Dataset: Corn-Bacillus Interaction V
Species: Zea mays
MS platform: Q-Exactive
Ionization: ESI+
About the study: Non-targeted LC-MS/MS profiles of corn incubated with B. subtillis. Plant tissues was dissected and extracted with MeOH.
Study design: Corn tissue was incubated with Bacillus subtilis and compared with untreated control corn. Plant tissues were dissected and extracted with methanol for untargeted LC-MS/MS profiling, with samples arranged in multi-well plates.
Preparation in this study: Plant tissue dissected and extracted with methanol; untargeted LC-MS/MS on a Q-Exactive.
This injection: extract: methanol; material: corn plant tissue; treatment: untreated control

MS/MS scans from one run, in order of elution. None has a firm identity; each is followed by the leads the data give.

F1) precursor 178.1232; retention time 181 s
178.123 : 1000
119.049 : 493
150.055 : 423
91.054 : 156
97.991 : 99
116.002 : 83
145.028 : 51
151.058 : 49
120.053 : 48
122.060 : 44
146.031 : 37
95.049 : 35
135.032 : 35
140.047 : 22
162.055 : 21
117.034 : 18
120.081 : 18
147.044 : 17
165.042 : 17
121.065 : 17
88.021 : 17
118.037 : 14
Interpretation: The ion is C11H16NO+.

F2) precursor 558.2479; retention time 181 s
229.123 : 1000 (C15H17O2+)
231.138 : 672 (C15H19O2+)
177.055 : 471 (C10H9O3+)
162.057 : 421 (C6H12NO2S+)
213.131 : 414 (C12H21OS+)
187.149 : 382 (C14H19+)
179.051 : 370 (C8H9N3S+•)
109.101 : 340 (C8H13+)
147.046 : 300
162.024 : 294 (C8H6N2S+•)
265.130 : 287 (C14H19NO4+•)
109.029 : 272 (C6H5O2+)
145.030 : 245
140.070 : 239 (C7H10NO2+)
207.068 : 239
127.041 : 229
215.147 : 218 (C12H23OS+)
85.029 : 214 (C4H5O2+)
227.111 : 196 (C12H19O2S+)
411.203 : 192
233.157 : 179 (C12H25O2S+)
86.097 : 177 (C5H12N+)
Interpretation: Likely formula C25H39N3O9S ([M+H]+, ion C25H40N3O9S+). This scan alone may not settle the call.

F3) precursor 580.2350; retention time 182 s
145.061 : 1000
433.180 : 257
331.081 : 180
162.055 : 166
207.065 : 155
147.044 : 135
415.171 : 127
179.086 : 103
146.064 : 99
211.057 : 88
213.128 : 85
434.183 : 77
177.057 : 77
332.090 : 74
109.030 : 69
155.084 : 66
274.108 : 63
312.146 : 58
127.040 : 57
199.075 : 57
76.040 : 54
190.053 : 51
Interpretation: Low-mass fragments fit 145.061 C5H9N2O3+, 127.040 C6H7O3+, 76.040 C2H6NO2+. No confident formula. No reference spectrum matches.

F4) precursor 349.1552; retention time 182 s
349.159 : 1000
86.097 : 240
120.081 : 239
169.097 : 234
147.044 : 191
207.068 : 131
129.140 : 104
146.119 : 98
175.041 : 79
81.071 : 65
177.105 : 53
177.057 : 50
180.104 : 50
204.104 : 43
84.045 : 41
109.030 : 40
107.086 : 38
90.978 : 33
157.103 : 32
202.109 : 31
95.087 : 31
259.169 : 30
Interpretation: Low-mass fragments fit 120.081 C8H10N+, 107.086 C8H11+, 86.097 C5H12N+, 84.045 C4H6NO+, 81.071 C6H9+. No confident formula. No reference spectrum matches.

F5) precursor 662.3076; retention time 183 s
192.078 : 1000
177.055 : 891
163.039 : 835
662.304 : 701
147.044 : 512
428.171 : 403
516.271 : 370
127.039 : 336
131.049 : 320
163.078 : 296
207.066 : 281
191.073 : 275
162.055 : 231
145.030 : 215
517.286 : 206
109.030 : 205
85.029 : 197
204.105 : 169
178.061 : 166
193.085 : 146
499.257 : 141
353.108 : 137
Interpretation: Low-mass fragments fit 85.029 C4H5O2+. No confident formula. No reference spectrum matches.

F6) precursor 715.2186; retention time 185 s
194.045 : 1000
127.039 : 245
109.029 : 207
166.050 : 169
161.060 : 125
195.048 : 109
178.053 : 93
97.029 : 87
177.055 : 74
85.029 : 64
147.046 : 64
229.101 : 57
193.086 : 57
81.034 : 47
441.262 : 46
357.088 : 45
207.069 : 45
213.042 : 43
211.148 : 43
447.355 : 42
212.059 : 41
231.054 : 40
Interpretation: Low-mass fragments fit 127.039 C6H7O3+, 109.029 C6H5O2+, 97.029 C5H5O2+, 85.029 C4H5O2+. No confident formula. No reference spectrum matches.

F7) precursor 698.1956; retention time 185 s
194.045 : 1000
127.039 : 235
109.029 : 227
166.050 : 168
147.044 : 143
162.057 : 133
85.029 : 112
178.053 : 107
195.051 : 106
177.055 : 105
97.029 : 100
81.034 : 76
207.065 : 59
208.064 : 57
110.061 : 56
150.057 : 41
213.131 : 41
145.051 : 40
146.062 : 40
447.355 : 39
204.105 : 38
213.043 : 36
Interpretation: Low-mass fragments fit 127.039 C6H7O3+, 109.029 C6H5O2+, 97.029 C5H5O2+, 85.029 C4H5O2+, 81.034 C5H5O+. No confident formula. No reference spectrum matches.

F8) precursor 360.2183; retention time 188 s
211.112 : 1000 (C15H15O+)
119.086 : 332 (C9H11+)
86.097 : 300 (C5H12N+)
183.117 : 227 (C14H15+)
212.115 : 200
229.122 : 192 (C15H17O2+)
133.065 : 178 (C9H9O+)
201.128 : 172 (C14H17O+)
183.081 : 156 (C13H11O+)
105.034 : 139 (C7H5O+)
314.211 : 106 (C20H28NO2+ (CH2O2 lost))
168.096 : 82
196.088 : 77
187.112 : 73 (C13H15O+)
132.102 : 69 (C6H14NO2+)
296.201 : 64 (C20H26NO+ (CH2O2 + H2O lost))
213.129 : 57 (C15H17O+)
185.133 : 49 (C14H17+)
107.086 : 49 (C8H11+)
193.102 : 47 (C15H13+)
143.087 : 46
173.135 : 45
Interpretation: Ion formula probably C21H30NO4+.

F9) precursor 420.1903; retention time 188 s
420.189 : 1000 (precursor)
136.076 : 362 (C8H10NO+)
249.159 : 187 (C14H21N2O2+)
86.097 : 149 (C5H12N+)
146.118 : 118 (C7H16NO2+)
147.046 : 93
122.028 : 83
177.057 : 76 (C13H7N+•)
120.082 : 68
224.057 : 47 (C13H8N2O2+•)
277.158 : 39
215.142 : 39
85.029 : 31 (C4H5O2+)
196.064 : 30
165.093 : 29
81.071 : 29 (C6H9+)
109.102 : 28 (C8H13+)
330.115 : 28
162.057 : 27
249.127 : 27 (C18H17O+)
91.055 : 26 (C7H7+)
130.051 : 25
Interpretation: Likely formula C22H27N3O4 ([M+Na]+, ion C22H27N3NaO4+). Another ion of the same compound would help confirm this.

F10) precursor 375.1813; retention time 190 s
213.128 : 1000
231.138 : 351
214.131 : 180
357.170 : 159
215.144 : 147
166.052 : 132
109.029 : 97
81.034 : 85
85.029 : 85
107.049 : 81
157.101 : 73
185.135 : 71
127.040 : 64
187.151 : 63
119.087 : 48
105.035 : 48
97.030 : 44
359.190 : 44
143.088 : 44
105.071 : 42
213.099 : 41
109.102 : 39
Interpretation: Precursor loses H2O to 357.170, C6H10O5 to 213.128. Low-mass fragments fit 157.101 C12H13+, 109.029 C6H5O2+, 85.029 C4H5O2+, 81.034 C5H5O+. No confident formula. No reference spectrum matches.

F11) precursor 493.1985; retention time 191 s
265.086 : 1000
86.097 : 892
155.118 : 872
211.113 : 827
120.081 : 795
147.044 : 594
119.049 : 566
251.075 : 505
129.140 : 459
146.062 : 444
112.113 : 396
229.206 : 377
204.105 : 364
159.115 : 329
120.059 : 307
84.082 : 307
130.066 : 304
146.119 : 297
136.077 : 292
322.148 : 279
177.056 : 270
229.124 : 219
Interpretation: Low-mass fragments fit 120.081 C8H10N+, 86.097 C5H12N+, 84.082 C5H10N+. No confident formula. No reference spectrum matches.

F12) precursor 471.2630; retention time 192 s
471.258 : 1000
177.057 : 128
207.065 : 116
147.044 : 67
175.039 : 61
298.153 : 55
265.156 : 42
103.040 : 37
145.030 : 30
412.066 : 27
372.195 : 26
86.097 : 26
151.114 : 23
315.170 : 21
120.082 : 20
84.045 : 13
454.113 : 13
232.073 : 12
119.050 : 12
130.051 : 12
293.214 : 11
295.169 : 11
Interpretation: Low-mass fragments fit 130.051 C5H8NO3+, 120.082 C8H10N+, 86.097 C5H12N+. No confident formula. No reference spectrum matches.

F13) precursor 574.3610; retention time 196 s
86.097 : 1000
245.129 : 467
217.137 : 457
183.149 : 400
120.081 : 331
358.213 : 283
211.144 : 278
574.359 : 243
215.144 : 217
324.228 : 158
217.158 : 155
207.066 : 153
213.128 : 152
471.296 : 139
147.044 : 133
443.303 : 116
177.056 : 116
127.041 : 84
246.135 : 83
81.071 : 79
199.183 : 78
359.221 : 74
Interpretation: Low-mass fragments fit 120.081 C8H10N+, 86.097 C5H12N+, 81.071 C6H9+. No confident formula. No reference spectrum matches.

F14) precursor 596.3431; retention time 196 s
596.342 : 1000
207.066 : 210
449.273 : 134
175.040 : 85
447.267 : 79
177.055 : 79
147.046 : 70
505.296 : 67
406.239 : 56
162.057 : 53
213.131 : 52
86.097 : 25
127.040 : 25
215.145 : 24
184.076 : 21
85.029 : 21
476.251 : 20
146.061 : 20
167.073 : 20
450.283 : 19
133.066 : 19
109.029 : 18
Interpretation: Low-mass fragments fit 127.040 C6H7O3+, 109.029 C6H5O2+, 86.097 C5H12N+, 85.029 C4H5O2+. No confident formula. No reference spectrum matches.

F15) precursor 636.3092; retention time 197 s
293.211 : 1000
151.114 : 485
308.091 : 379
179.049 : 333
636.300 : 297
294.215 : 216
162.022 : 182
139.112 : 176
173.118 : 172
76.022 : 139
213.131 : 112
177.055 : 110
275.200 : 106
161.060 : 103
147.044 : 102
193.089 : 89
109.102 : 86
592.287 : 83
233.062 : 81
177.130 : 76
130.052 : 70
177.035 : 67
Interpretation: Low-mass fragments fit 173.118 C9H17O3+, 139.112 C9H15O+. No confident formula. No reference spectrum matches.

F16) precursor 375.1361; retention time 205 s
213.128 : 1000
375.136 : 493 (precursor)
357.170 : 253
214.131 : 215
231.138 : 197 (C15H19O2+)
215.144 : 146 (C15H19O+)
81.034 : 99 (C5H5O+)
109.029 : 77 (C6H5O2+)
185.133 : 74 (C14H17+)
358.173 : 64
143.086 : 51 (C11H11+)
157.101 : 48 (C12H13+)
107.049 : 46 (C7H7O+)
359.185 : 39
107.086 : 39
127.039 : 38
187.148 : 37
85.029 : 37
232.142 : 36
109.101 : 31
129.070 : 27
97.028 : 27
Interpretation: Likely formula C17H24N2O4S ([M+Na]+, ion C17H24N2NaO4S+). Another ion of the same compound would help confirm this.

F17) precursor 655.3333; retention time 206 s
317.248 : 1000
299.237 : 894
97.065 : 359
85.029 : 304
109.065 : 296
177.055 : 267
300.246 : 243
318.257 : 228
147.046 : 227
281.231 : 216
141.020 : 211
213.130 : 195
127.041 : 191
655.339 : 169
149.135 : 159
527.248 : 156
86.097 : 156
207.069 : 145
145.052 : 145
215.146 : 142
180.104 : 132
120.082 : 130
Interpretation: Low-mass fragments fit 120.082 C8H10N+, 109.065 C7H9O+, 86.097 C5H12N+. No confident formula. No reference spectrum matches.

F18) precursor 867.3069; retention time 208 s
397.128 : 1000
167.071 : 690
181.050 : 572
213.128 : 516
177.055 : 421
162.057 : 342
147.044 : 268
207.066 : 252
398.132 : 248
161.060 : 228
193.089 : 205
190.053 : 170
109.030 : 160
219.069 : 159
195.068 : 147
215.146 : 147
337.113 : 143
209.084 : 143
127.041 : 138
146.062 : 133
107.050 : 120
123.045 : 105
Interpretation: Low-mass fragments fit 123.045 C7H7O2+. No confident formula. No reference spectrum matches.

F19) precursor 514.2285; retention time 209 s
177.055 : 1000 (C10H9O3+)
231.138 : 398 (C15H19O2+)
145.029 : 241 (C9H5O2+)
213.128 : 141 (C15H17O+)
109.030 : 107
85.029 : 106 (C4H5O2+)
127.039 : 104 (C6H7O3+)
232.145 : 88
147.046 : 81
178.061 : 79
162.057 : 76
105.020 : 73
187.151 : 62
86.097 : 62
303.091 : 56
97.029 : 54 (C5H5O2+)
185.135 : 51
181.052 : 47
109.102 : 44 (C8H13+)
89.060 : 31
105.071 : 30
145.051 : 29
Interpretation: Likely formula C24H32O11 ([M+NH4]+, ion C24H36NO11+).

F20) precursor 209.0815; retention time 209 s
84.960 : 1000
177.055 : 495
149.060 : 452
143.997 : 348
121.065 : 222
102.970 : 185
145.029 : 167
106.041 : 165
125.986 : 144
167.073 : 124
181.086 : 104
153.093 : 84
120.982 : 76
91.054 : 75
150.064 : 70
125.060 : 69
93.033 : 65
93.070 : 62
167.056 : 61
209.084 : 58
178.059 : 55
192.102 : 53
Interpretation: The ion is C11H13O4+. Much of the strong signal is not assigned to this ion.

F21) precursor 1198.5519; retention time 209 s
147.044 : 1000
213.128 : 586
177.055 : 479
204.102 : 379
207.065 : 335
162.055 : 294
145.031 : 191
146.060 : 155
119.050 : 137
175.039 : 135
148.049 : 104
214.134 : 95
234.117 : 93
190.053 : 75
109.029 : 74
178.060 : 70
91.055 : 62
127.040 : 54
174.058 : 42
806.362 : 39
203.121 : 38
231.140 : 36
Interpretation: Low-mass fragments fit 127.040 C6H7O3+, 109.029 C6H5O2+, 91.055 C7H7+. No confident formula. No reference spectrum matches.

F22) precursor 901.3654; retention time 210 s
901.364 : 1000 (precursor)
147.044 : 68 (C9H7O2+)
177.055 : 56 (C10H9O3+)
162.055 : 54 (C9H8NO2+)
595.206 : 51
213.128 : 40 (C15H17O+)
204.105 : 34
487.183 : 33
207.065 : 33
146.060 : 32 (C9H8NO+)
331.064 : 28
199.040 : 26 (C12H7O3+)
109.030 : 25
190.052 : 25
609.231 : 21
127.040 : 19 (C7H6NNa+•)
345.079 : 18
596.217 : 18
242.082 : 17 (C14H12NO3+)
886.341 : 17 (C47H51N4NaO12+•)
119.050 : 16 (C8H7O+)
181.051 : 9
Interpretation: Ion formula probably C48H54N4NaO12+. Another ion of the same compound would help confirm this.
